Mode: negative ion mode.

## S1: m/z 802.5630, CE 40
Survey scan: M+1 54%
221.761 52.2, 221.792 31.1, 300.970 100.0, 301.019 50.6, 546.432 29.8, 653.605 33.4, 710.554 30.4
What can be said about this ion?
Tentative composition C43H81NO10P-. This scan alone may not settle the call. Much of the strong signal is not assigned to this ion. Eluted at 574 s.

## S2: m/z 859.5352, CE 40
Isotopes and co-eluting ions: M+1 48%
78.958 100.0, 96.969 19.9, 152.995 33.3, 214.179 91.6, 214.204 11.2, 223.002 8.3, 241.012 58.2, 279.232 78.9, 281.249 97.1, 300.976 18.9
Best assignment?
Ion C45H80O13P-, likely [M-H]- of C45H81O13P; structure open. Eluted at 575 s.

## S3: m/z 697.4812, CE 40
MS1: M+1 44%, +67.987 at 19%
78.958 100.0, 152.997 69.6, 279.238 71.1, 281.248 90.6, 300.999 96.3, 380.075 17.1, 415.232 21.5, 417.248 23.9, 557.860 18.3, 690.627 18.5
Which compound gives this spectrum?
Ion C39H70O8P-, likely [M-H]- of C39H71O8P; structure open. Eluted at 575 s.

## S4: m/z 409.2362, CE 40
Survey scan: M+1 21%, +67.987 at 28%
78.958 35.8 O3P-, 96.969 4.3 H2O4P-, 152.995 100.0 C3H6O5P-, 300.984 5.4, 409.235 22.5 C19H38O7P- (precursor)
What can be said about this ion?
Probably LPA 16:0, C19H39O7P, as [M-H]-. Estimated probability 0.84. Eluted at 575 s.

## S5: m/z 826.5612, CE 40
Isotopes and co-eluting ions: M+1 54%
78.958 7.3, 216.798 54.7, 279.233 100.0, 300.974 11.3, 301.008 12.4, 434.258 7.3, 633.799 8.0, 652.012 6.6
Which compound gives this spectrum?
Tentative composition C45H81NO10P-. Eluted at 575 s.

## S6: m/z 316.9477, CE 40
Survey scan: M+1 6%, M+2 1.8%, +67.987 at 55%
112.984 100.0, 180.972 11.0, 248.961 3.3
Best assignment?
Probably not a sample metabolite as such: salt cluster ion, C5HO6F6Na2-. Estimated probability 0.95. Eluted at 576 s.

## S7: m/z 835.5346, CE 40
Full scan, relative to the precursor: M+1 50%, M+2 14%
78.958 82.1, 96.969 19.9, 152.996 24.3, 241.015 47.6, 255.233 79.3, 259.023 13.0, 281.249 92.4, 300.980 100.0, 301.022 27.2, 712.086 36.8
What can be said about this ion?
The ion is C43H80O13P-. Eluted at 576 s.

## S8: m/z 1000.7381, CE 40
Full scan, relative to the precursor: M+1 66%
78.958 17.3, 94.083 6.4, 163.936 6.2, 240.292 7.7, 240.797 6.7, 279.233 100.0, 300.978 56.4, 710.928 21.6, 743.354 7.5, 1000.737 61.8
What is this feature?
Tentative composition C59H103NO9P-. Eluted at 577 s.

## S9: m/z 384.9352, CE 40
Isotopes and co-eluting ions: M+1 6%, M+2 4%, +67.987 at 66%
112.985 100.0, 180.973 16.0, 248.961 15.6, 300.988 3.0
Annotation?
Probably not a sample metabolite as such: salt cluster ion, C6O6F9Na2-. Estimated probability 0.96. Eluted at 577 s.

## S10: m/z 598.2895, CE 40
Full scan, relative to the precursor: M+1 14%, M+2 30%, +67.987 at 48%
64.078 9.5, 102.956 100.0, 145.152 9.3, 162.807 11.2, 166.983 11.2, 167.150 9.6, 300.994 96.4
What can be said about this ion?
Tentative composition C25H51ClNNaO9P-. This ion alone may not settle the call. Eluted at 577 s.

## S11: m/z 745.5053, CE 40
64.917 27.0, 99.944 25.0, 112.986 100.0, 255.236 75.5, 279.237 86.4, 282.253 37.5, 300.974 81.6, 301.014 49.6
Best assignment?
The ion is C40H74O10P-. This scan alone may not settle the call. Much of the strong signal is not assigned to this ion. The spectrum may be mixed. Eluted at 577 s.

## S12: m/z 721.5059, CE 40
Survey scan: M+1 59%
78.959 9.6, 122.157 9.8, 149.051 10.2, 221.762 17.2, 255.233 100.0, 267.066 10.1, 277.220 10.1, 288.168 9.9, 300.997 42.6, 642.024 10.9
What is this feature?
The ion is C38H74O10P-. This scan alone may not settle the call. Eluted at 577 s.

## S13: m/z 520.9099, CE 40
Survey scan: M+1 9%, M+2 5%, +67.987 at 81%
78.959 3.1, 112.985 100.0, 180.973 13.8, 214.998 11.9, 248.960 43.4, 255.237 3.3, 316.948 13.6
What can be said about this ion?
Reads as inorganic or metal-containing ion. Estimated probability 0.80. Eluted at 578 s.

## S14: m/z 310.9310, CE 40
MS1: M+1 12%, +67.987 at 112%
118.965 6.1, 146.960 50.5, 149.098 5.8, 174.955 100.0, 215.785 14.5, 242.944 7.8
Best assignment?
Reads as inorganic or metal-containing ion. Estimated probability 0.80. Eluted at 578 s.

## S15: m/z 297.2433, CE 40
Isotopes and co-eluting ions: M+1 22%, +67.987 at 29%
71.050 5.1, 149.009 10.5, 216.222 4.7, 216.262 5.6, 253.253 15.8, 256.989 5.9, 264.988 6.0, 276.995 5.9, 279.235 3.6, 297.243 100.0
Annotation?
Tentative composition C18H33O3-. Eluted at 578 s.

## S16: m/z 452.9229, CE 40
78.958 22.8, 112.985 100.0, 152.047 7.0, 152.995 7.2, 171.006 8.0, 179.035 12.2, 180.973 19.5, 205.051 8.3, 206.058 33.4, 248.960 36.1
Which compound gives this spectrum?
Reads as inorganic or metal-containing ion. Estimated probability 0.80. The spectrum may be mixed. Eluted at 578 s.

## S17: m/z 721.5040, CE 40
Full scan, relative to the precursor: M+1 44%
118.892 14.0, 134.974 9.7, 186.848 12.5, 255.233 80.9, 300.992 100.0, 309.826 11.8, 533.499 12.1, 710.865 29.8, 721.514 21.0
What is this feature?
The ion is C38H74O10P-. This scan alone may not settle the call. Eluted at 578 s.

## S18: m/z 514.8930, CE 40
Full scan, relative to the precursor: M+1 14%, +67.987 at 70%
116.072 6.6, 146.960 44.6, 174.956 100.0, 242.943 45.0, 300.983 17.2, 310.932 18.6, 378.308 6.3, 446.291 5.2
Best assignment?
Reads as inorganic or metal-containing ion. This scan alone may not settle the call. Estimated probability 0.78. Eluted at 579 s.

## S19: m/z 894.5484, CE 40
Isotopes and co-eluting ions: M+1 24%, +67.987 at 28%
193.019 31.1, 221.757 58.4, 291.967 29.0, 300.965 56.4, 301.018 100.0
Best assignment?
Tentative composition C46H82NNaO12P-. This ion alone may not settle the call. Eluted at 579 s.

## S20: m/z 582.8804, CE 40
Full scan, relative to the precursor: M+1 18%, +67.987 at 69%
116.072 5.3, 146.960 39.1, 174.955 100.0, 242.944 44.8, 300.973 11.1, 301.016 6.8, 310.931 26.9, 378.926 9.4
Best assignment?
Reads as inorganic or metal-containing ion. Estimated probability 0.80. Eluted at 579 s.

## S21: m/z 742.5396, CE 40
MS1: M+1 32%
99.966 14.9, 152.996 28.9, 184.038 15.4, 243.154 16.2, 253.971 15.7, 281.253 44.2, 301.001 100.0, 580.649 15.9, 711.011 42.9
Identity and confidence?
Tentative composition C41H77NO8P-. Eluted at 579 s.

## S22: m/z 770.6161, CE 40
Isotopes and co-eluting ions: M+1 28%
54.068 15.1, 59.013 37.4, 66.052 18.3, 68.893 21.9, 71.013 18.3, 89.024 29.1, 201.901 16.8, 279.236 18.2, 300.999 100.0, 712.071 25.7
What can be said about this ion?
Tentative composition C44H84NO9-. Eluted at 580 s.

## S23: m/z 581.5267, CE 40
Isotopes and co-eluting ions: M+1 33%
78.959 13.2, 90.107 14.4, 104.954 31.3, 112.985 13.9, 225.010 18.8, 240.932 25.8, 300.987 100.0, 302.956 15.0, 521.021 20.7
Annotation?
Reads as inorganic or metal-containing ion. Estimated probability 0.80. Eluted at 580 s.

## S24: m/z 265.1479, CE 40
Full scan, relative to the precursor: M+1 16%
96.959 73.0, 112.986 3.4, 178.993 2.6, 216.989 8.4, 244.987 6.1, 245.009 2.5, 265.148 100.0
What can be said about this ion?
Formula candidates: C12H25O4S- (score 0.27, explains 33%). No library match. Eluted at 580 s.

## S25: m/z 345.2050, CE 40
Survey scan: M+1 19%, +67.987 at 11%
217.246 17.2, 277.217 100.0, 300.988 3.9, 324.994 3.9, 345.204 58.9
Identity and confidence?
Tentative composition C19H30NaO4-. This ion alone may not settle the call. Eluted at 580 s.

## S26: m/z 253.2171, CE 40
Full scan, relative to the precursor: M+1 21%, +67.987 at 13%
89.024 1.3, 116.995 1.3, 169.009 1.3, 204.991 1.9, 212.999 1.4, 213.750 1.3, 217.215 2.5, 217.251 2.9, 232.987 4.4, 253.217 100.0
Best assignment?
No confident formula. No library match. Eluted at 580 s.

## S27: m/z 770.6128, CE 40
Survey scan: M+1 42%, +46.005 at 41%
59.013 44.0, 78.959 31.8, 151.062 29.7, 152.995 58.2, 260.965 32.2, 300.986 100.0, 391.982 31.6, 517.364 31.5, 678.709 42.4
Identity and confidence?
Tentative composition C44H84NO9-. This scan alone may not settle the call. Eluted at 580 s.

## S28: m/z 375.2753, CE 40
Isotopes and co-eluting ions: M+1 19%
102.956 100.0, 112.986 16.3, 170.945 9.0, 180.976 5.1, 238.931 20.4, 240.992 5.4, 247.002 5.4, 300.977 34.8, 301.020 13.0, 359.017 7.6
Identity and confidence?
Tentative composition C20H39O6-. This scan alone may not settle the call. Much of the strong signal is not assigned to this ion. Eluted at 581 s.

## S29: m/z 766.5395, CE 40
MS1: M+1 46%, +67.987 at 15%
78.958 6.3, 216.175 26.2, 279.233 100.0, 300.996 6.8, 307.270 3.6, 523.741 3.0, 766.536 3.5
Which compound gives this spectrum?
Tentative composition C43H77NO8P-. Eluted at 581 s.

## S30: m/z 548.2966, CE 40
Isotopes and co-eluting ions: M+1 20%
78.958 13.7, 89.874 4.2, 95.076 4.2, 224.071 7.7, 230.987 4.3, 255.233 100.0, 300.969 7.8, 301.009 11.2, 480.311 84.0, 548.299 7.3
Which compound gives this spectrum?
Tentative composition C24H48NNaO9P-. This ion alone may not settle the call. Eluted at 581 s.

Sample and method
Sample origin: Triticum aestivum
MS platform: Thermo Q Exactive HF-X Orbitrap
Study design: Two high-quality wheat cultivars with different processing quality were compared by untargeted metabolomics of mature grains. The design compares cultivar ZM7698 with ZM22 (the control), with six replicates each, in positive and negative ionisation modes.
Strain: Zhoumai 22
Material: grain
Extract: 80% methanol
Method: negative polarity, C18
Run details: sample source: wheat grains
Project: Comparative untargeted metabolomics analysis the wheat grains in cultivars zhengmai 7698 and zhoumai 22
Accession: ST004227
